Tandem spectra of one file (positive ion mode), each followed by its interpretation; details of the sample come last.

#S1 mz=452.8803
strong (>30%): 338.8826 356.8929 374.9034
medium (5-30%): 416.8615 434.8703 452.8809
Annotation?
Reads as inorganic or metal-containing ion. Confidence 0.80. RT = 316 s

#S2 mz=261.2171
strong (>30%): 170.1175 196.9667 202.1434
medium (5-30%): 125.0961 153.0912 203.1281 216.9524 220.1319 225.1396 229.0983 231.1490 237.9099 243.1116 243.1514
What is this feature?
Precursor loses C3H9N to 202.1434. Small ions: 125.0961 C8H13O+. RT = 317 s

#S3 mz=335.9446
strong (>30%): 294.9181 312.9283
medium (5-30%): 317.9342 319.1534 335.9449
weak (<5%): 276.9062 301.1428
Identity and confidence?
Reads as inorganic or metal-containing ion. Confidence 0.80. RT = 318 s

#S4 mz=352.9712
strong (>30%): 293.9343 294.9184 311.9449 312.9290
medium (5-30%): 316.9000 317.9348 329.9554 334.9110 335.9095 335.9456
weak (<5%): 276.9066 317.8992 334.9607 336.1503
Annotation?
Reads as inorganic or metal-containing ion. Confidence 0.80. RT = 319 s

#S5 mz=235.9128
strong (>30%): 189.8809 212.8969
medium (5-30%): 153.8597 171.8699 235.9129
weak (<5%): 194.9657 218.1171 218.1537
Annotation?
Reads as inorganic or metal-containing ion. Confidence 0.80. RT = 319 s

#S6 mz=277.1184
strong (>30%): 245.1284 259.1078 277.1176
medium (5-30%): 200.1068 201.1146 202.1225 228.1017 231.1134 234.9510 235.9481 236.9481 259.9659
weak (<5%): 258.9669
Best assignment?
Ion C14H17N2O4+, likely [M+H]+ of C14H16N2O4; structure open. RT = 320 s

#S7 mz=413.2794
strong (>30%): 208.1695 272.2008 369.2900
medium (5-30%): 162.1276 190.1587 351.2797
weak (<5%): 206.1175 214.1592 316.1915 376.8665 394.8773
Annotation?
Ion C25H37N2O3+, likely [M+H]+ of C25H36N2O3; structure open. Confidence 0.78. RT = 321 s.
Assigned peaks: 162.1276: C11H16N+ | 190.1587: C13H20N+ | 206.1175: C12H16NO2+ | 208.1695: C13H22NO+ | 214.1592: C15H20N+ (loss of C10H17NO3) | 272.2008: C18H26NO+ (loss of C7H11NO2) | 316.1915: C19H26NO3+ (loss of C6H11N) | 351.2797: C24H35N2+ (loss of CH2O3) | 369.2900: C24H37N2O+ (loss of CO2)

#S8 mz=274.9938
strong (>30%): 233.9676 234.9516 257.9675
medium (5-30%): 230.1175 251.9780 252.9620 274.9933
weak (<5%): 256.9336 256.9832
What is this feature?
Reads as inorganic or metal-containing ion. Confidence 0.80. RT = 324 s

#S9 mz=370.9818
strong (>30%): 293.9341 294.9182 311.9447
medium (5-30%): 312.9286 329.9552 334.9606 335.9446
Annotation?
Reads as inorganic or metal-containing ion. Confidence 0.80. RT = 325 s

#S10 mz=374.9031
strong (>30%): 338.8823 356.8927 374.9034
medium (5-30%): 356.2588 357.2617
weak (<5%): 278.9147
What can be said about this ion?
Reads as inorganic or metal-containing ion. Confidence 0.80. RT = 326 s

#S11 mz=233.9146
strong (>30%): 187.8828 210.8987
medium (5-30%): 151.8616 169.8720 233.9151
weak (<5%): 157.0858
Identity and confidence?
Reads as inorganic or metal-containing ion. Confidence 0.80. RT = 326 s

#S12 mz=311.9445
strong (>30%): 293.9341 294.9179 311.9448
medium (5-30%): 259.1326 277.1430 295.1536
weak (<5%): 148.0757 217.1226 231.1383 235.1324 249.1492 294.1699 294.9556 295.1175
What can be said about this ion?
Precursor loses NH3 to 294.9179, H2O to 293.9341. RT = 329 s

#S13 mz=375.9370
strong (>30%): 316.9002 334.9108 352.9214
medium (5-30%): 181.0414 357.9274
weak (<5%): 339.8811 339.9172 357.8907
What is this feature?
Reads as inorganic or metal-containing ion. Confidence 0.80. RT = 329 s

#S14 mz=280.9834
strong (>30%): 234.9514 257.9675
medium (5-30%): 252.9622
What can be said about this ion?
Reads as inorganic or metal-containing ion. Confidence 0.80. RT = 330 s

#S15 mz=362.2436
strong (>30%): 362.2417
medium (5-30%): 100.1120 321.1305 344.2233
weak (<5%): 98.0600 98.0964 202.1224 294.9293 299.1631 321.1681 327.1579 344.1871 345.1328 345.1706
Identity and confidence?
Small ions: 100.1120 C6H14N+, 98.0964 C6H12N+, 98.0600 C5H8NO+. RT = 335 s

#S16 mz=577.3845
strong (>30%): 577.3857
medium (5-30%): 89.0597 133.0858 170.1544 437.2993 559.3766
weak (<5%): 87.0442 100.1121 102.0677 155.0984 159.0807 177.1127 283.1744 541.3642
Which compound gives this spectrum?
Precursor loses 2 H2O to 541.3642. Small ions: 170.1544 C10H20NO+, 133.0858 C6H13O3+, 100.1121 C6H14N+, 89.0597 C4H9O2+, 87.0442 C4H7O2+. Often a marker: 133.0858 (polyethylene glycol unit), 89.0597 (polyethylene glycol unit); isomers are possible. RT = 340 s

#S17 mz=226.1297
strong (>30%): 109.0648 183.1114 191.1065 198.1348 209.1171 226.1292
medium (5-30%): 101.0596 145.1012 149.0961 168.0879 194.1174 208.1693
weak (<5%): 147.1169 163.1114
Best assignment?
Precursor loses CO to 198.1348. Small ions: 168.0879 C6H10N5O+, 149.0961 C10H13O+, 147.1169 C11H15+, 145.1012 C11H13+. RT = 347 s

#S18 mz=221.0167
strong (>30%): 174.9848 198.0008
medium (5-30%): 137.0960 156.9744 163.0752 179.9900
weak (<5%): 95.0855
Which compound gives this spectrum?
Reads as inorganic or metal-containing ion. Confidence 0.80. RT = 347 s

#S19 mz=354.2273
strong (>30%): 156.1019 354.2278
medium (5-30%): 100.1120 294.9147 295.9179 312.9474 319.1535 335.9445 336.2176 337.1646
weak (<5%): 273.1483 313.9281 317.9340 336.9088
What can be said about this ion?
Ion C19H32NO5+, likely [M+H]+ of C19H31NO5; structure open. Confidence 0.76. RT = 348 s.
Assigned peaks: 100.1120: C6H14N+ | 156.1019: C8H14NO2+ (loss of C11H18O3) | 273.1483: C17H21O3+ (loss of C2H11NO2) | 336.2176: C19H30NO4+ (loss of H2O) | 354.2278: precursor

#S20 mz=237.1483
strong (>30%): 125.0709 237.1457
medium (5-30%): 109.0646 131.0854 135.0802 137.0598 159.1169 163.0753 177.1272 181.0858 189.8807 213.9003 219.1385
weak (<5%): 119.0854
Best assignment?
Precursor loses H2O to 219.1385, C4H8 to 181.0858, C2H4O2 to 177.1272. Small ions: 159.1169 C12H15+, 137.0598 C8H9O2+, 135.0802 C9H11O+, 131.0854 C10H11+, 119.0854 C9H11+, 109.0646 C7H9O+. RT = 349 s

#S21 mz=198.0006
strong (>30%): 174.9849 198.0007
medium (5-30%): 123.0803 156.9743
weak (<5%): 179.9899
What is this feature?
Reads as metal adduct ion. Confidence 0.51. RT = 353 s

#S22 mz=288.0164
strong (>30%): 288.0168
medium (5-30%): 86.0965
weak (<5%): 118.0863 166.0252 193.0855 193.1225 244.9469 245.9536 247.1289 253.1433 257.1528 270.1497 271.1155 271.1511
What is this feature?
Small ions: 86.0965 C5H12N+. Often a marker: 86.0965 (leucine or isoleucine immonium); isomers are possible. RT = 354 s

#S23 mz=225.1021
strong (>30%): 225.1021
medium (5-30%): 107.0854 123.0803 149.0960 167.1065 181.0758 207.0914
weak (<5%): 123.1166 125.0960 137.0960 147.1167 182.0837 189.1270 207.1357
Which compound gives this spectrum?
Ion formula C14H13N2O+; adduct and structure open. RT = 359 s

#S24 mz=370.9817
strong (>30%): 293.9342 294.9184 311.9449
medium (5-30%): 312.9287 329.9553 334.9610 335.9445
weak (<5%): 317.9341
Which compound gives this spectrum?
Reads as inorganic or metal-containing ion. Confidence 0.80. RT = 361 s

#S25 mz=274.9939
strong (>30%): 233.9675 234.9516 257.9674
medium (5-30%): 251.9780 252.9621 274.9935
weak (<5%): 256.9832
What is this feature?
Reads as inorganic or metal-containing ion. Confidence 0.80. RT = 362 s

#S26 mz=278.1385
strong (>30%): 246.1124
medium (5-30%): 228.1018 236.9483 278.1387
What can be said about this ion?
Ion C15H20NO4+, likely [M+H]+ of C15H19NO4; structure open. Confidence 0.86. RT = 365 s.
Assigned peaks: 228.1018: C14H14NO2+ (loss of CH6O2) | 246.1124: C14H16NO3+ (loss of CH4O) | 278.1387: precursor

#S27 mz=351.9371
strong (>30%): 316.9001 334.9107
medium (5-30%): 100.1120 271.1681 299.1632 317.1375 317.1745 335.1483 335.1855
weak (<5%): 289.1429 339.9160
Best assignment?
Precursor loses NH3 to 334.9107, H2O + NH3 to 316.9001. Small ions: 100.1120 C6H14N+. RT = 367 s

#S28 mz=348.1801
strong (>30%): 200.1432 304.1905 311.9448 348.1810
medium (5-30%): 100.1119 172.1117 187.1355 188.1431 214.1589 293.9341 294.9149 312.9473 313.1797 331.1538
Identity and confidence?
Ion C19H26NO5+, likely [M+H]+ of C19H25NO5; structure open. Confidence 0.81. RT = 370 s.
Assigned peaks: 100.1119: C6H14N+ | 172.1117: C12H14N+ (loss of C7H12O5) | 187.1355: C13H17N+• | 188.1431: C13H18N+ (loss of C6H8O5) | 200.1432: C14H18N+ (loss of C5H8O5) | 214.1589: C15H20N+ (loss of C4H6O5) | 304.1905: C18H26NO3+ (loss of CO2) | 331.1538: C19H23O5+ (loss of NH3) | 348.1810: precursor

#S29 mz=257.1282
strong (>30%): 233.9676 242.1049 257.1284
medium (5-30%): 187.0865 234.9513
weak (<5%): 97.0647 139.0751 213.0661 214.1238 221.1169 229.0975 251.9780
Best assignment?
Tentative composition C15H17N2O2+. RT = 372 s

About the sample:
Source given for the study: environmental samples
Mass spectrometer: Q Exactive
Extract: solid phase extraction (PPL), methanol
Method: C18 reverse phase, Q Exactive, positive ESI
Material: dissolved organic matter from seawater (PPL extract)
Data set: Lab ETNP 2017 and 2018
